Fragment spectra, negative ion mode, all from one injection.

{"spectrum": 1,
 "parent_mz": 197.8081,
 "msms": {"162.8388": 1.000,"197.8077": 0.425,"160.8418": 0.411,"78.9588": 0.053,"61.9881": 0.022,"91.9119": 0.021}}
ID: Reads as inorganic or metal-containing ion. A better scan would help confirm this. Estimated probability 0.77. Elutes at 115 s. CE 35.

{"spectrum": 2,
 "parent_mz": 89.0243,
 "msms": {"89.0241": [1.000, "C3H5O3- precursor"],"71.0135": [0.037, "C3H3O2-"],"87.0085": 0.029,"60.9928": [0.022, "CHO3-"],"76.9709": 0.007}}
ID: [M-H]- of C3H6O3, probably Lactic acid, CC(O)C(=O)O. Estimated probability 0.87. Elutes at 115 s. CE 35.
Structure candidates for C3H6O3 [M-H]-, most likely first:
Lactic acid, CC(O)C(=O)O: 0.87
Dihydroxyacetone, O=C(CO)CO: 0.06
not listed: 0.07

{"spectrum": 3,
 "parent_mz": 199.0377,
 "msms": {"62.9639": 1.000,"162.8388": 0.687,"164.8359": 0.610,"80.9744": [0.560, "H2O3P-"],"199.0374": [0.418, "C5H12O6P- precursor"],"78.9587": [0.176, "O3P-"],"96.9693": [0.103, "H2O4P-"],"114.9514": 0.069,"163.8392": 0.046,"98.9564": 0.022}}
ID: C5H12O6P-; most likely C5H13O6P as [M-H]-. No structure assigned. Estimated probability 0.74. Elutes at 116 s. CE 35.
Structure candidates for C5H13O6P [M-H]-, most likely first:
OCC(CO)(CO)COP(O)O: 0.19
[(2R,3S)-2,3,4-trihydroxypentyl] dihydrogen phosphite, CC(O)C(O)C(O)COP(O)O: 0.06
not listed: 0.75

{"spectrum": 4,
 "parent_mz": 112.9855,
 "msms": {"68.9955": [1.000, "CF3-"],"69.0344": 0.119,"76.9469": 0.040,"83.9317": 0.038,"63.9494": 0.036,"58.0542": 0.036,"60.9559": 0.036,"81.0933": 0.035}}
ID: [M-H]- of C2HF3O2, probably Trifluoroacetic acid, O=C(O)C(F)(F)F. A better scan would help confirm this. Estimated probability 0.76. Elutes at 116 s. CE 35.
Structure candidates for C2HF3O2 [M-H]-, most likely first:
Trifluoroacetic acid, O=C(O)C(F)(F)F: 0.76
not listed: 0.24

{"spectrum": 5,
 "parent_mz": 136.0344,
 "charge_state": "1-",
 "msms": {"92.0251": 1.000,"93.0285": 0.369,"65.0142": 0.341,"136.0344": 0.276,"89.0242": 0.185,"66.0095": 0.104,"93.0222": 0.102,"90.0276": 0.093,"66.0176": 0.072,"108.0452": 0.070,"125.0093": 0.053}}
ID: Composition C5H3N4O-; not identified further. The selected precursor is its M+1 isotope peak. Estimated probability 0.98. Elutes at 116 s. CE 35.

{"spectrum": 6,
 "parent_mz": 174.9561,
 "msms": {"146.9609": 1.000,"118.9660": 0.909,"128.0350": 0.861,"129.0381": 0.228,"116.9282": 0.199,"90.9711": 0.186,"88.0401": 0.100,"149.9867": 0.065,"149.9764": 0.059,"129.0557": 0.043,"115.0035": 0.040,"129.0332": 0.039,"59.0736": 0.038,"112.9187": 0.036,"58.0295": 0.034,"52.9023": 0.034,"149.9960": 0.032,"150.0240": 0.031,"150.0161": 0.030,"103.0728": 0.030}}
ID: Reads as inorganic or metal-containing ion. Estimated probability 0.80. Elutes at 116 s. CE 35.

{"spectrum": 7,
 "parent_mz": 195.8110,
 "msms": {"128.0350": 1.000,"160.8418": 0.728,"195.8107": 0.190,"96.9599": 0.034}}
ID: Reads as inorganic or metal-containing ion. Estimated probability 0.80. Elutes at 117 s. CE 35.

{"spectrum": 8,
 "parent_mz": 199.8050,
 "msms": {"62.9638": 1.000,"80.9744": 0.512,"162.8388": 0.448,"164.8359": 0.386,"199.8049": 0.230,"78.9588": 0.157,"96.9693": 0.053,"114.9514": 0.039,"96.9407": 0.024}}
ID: Reads as inorganic or metal-containing ion. Estimated probability 0.80. Elutes at 117 s. CE 35.

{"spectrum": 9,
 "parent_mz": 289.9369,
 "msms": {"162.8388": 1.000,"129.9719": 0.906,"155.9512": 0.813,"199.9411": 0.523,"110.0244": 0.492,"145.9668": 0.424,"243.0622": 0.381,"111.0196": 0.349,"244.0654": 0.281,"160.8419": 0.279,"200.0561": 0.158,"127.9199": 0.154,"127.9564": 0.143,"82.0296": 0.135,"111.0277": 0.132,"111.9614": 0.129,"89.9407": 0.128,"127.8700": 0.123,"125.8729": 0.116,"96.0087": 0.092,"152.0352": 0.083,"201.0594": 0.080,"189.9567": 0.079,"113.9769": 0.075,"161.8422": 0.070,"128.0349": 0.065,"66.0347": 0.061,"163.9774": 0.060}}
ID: Reads as inorganic or metal-containing ion. Estimated probability 0.80. Elutes at 117 s. CE 35.

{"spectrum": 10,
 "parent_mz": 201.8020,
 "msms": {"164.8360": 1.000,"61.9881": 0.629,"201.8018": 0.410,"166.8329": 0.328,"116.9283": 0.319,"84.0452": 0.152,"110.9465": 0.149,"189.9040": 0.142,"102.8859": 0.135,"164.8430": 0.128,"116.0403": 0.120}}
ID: Reads as inorganic or metal-containing ion. Estimated probability 0.80. The spectrum may be mixed. Elutes at 117 s. CE 35.

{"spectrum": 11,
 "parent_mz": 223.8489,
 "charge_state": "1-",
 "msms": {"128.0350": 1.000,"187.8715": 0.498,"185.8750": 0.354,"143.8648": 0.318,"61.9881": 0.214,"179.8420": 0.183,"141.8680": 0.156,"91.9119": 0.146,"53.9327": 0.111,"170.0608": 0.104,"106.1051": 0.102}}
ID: Reads as inorganic or metal-containing ion. Estimated probability 0.80. Elutes at 117 s. CE 35.

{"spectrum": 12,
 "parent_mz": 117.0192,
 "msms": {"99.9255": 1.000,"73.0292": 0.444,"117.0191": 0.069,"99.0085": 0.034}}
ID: [M-H]- of C4H6O4, probably Succinic acid, O=C(O)CCC(=O)O. The spectrum may be mixed. Elutes at 118 s. CE 35.

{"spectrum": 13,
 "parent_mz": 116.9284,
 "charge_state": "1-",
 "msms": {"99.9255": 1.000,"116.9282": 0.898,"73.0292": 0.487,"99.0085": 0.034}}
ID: Reads as inorganic or metal-containing ion. A better scan would help confirm this. Estimated probability 0.78. Elutes at 118 s. CE 35.

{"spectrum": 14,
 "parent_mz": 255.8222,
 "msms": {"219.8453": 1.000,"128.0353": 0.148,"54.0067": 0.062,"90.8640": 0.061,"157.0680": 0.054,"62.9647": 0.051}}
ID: Reads as inorganic or metal-containing ion. Estimated probability 0.65. Elutes at 119 s. CE 35.

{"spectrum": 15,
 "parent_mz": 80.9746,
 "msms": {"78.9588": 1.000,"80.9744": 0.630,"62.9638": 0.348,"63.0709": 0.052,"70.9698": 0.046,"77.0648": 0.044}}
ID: Composition H2O3P-; not identified further. May be an in-source fragment. Elutes at 119 s. CE 35.

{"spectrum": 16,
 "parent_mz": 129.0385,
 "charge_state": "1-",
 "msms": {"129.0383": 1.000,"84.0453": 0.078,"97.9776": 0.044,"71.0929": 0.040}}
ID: Tentative composition C5H6NO3-. The selected precursor is its M+1 isotope peak. Elutes at 121 s. CE 35.

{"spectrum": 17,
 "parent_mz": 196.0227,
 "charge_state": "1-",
 "msms": {"128.0350": [1.000, "C5H6NO3-"]}}
ID: [M-H+HCOONa]- of C5H7NO3, probably Pyroglutamic acid, O=C1CCC(C(=O)O)N1. This ion alone may not settle the call. Estimated probability 0.83. Elutes at 121 s. CE 35.

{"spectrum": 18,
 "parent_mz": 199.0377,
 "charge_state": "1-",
 "msms": {"62.9638": 1.000,"80.9744": [0.562, "H2O3P-"],"199.0374": [0.401, "C5H12O6P- precursor"],"78.9587": [0.152, "O3P-"],"96.9693": [0.082, "H2O4P-"],"114.9513": 0.073,"142.9461": 0.047,"98.9564": 0.044}}
ID: C5H12O6P-; most likely C5H13O6P as [M-H]-. No structure assigned. A better scan would help confirm this. Estimated probability 0.88. Elutes at 121 s. CE 35.
Structure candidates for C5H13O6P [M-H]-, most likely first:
[(2R,3S)-2,3,4-trihydroxypentyl] dihydrogen phosphite, CC(O)C(O)C(O)COP(O)O: 0.09
OCC(CO)(CO)COP(O)O: 0.03
not listed: 0.88

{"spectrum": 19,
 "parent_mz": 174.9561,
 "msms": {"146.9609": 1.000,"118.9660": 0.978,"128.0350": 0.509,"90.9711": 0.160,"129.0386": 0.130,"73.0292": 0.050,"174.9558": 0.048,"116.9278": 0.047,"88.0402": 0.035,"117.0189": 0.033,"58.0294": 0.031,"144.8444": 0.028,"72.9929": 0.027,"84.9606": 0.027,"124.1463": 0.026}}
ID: Reads as inorganic or metal-containing ion. Estimated probability 0.80. Elutes at 121 s. CE 35.

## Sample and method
Species: Homo sapiens
Acquired on: Thermo Fusion Tribrid Orbitrap
Material: colon biopsy
Treatment: before FMT-AID
Clinical group: ulcerative colitis
Sample metadata: factor: Pre-FMT; chromatography: Reversed phase; ACQUITY UPLC CSH C18 (100 x 1 mm, 1.7 um); sample source: Biopsy
Title: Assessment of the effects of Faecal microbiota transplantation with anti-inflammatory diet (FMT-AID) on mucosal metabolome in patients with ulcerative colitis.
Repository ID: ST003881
